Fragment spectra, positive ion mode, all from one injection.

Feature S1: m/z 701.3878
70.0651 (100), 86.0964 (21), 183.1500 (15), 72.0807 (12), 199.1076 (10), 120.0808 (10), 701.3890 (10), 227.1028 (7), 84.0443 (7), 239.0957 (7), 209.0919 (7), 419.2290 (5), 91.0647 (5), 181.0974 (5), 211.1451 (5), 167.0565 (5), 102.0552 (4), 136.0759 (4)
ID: Formula candidates: C41H51F2N4O4+, score 0.33; C38H52F3N4O5+, score 0.23. Fragments with one fitting formula: 120.0808 C8H10N+, 86.0964 C5H12N+, 84.0443 C4H6NO+, 72.0807 C4H10N+, 70.0651 C4H8N+. Often a marker: 86.0964 (leucine or isoleucine immonium), 70.0651 (proline immonium); isomers are possible. RT = 279 s

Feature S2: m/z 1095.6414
86.0964 (100, C5H12N+), 70.0651 (61, C4H8N+), 529.2621 (50), 72.0809 (31, C4H10N+), 157.1336 (24, C8H17N2O+), 454.3029 (23), 185.1286 (21, C9H17N2O2+), 242.1495 (20, C11H20N3O3+), 227.1022 (17, C10H15N2O4+), 143.1177 (14, C7H15N2O+), 199.1071 (14, C9H15N2O3+), 171.1128 (8, C8H15N2O2+), 567.3865 (7), 340.1850 (6), 423.2840 (6), 373.2799 (6, C18H37N4O4+), 187.1090 (6), 539.3966 (6)
ID: Ion formula probably C50H87N12O15+. Estimated probability 0.74. RT = 290 s

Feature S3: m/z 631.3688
72.0807 (100, C4H10N+), 86.0964 (90, C5H12N+), 70.0652 (39, C4H8N+), 143.1179 (23, C7H15N2O+), 84.0807 (21, C5H10N+), 254.1494 (19, C12H20N3O3+), 84.0444 (19, C4H6NO+), 171.1125 (19, C8H15N2O2+), 385.2440 (18), 272.1573 (15, C7H22N5O6+), 74.0600 (15, C3H8NO+), 367.2343 (14, C18H31N4O4+), 187.1441 (13, C9H19N2O2+), 215.1391 (11, C10H19N2O3+), 129.1023 (10, C6H13N2O+), 484.3141 (9), 120.0807 (9, C8H10N+), 101.0710 (8, C4H9N2O+)
ID: Ion formula probably C28H51N6O10+. Estimated probability 0.69. RT = 228 s

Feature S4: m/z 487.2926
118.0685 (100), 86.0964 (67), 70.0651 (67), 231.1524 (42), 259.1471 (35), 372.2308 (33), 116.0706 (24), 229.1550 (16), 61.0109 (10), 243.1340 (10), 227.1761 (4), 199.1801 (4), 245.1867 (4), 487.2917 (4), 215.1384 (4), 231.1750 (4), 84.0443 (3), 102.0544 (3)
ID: Fragments with one fitting formula: 116.0706 C5H10NO2+, 86.0964 C5H12N+, 70.0651 C4H8N+. Often a marker: 86.0964 (leucine or isoleucine immonium), 70.0651 (proline immonium); isomers are possible. RT = 272 s

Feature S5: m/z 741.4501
70.0651 (100, C4H8N+), 414.2344 (90), 86.0963 (71, C5H12N+), 155.0814 (69, C7H11N2O2+), 226.1186 (40, C10H16N3O3+), 187.1442 (31, C9H19N2O2+), 127.0866 (16, C6H11N2O+), 215.1392 (15, C10H19N2O3+), 339.2018 (13), 72.0806 (10, C4H10N+), 311.2080 (10, C15H27N4O3+), 157.1334 (9, C8H17N2O+), 101.0708 (9, C4H9N2O+), 198.1241 (9, C9H16N3O2+), 120.0808 (7, C8H10N+), 553.3343 (7, C26H45N6O7+), 74.0599 (7, C3H8NO+), 84.0444 (7, C4H6NO+)
ID: Ion formula probably C34H61N8O10+. Estimated probability 0.68. RT = 262 s

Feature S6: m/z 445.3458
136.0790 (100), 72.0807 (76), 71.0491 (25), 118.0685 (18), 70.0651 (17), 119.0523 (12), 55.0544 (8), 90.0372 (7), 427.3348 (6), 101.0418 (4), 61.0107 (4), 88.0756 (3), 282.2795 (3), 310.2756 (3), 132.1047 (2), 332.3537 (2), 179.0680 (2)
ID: Formula candidates: C24H49N2O3S+, score 0.53. Top candidate: [M+H]+ of C24H48N2O3S. If C24H49N2O3S+: fragments: 427.3348 C24H47N2O2S+, 136.0790 C5H14NOS+, 119.0523 C5H11OS+, 118.0685 C5H12NS+, 101.0418 C5H9S+, 90.0372 C3H8NS+, 72.0807 C4H10N+, 71.0491 C4H7O+, 70.0651 C4H8N+, 55.0544 C4H7+. RT = 491 s

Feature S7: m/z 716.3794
86.0964 (100, C5H12N+), 201.1237 (48, C9H17N2O3+), 70.0652 (42, C4H8N+), 84.0443 (27, C4H6NO+), 72.0808 (20, C4H10N+), 585.2848 (18), 102.0548 (15, C4H8NO2+), 120.0806 (14, C8H10N+), 156.1015 (14, C8H14NO2+), 84.0806 (13, C5H10N+), 472.2053 (12), 229.1184 (10, C10H17N2O4+), 358.1628 (10, C16H20N7O3+), 228.1342 (9, C10H18N3O3+), 349.2549 (8, C14H33N6O4+), 69.0700 (8, C5H9+), 88.0391 (8, C3H6NO2+), 315.9066 (8)
ID: Ion C31H54N7O12+, likely [M+H]+ of C31H53N7O12; structure open. Class: Carboxylic acids and derivatives. Estimated probability 0.88. RT = 271 s

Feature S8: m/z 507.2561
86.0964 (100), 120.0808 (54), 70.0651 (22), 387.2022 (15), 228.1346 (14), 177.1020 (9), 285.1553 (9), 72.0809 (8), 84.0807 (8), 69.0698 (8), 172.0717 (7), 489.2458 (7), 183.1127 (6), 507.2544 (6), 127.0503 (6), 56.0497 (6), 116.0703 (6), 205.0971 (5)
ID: Formula candidates: C23H35N6O7+, score 0.52. Top candidate: [M+H]+ of C23H34N6O7. If C23H35N6O7+: fragment formulas: 489.2458 C23H33N6O6+, 387.2022 C20H27N4O4+, 285.1553 C12H21N4O4+, 228.1346 C10H18N3O3+, 205.0971 C11H13N2O2+, 183.1127 C9H15N2O2+, 177.1020 C10H13N2O+, 172.0717 C6H10N3O3+, 127.0503 C5H7N2O2+, 120.0808 C8H10N+, 116.0703 C5H10NO2+, 86.0964 C5H12N+, 84.0807 C5H10N+, 72.0809 C4H10N+, 70.0651 C4H8N+, 69.0698 C5H9+, 56.0497 C3H6N+. RT = 222 s

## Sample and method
Sample origin: Mus musculus
Instrument: Q Exactive
Genotype: Baat knockout
Extract: 70% methanol
Material: feces
Title: BAAT knockout mouse metabolome
Keywords: Mouse, bile acid, BAAT
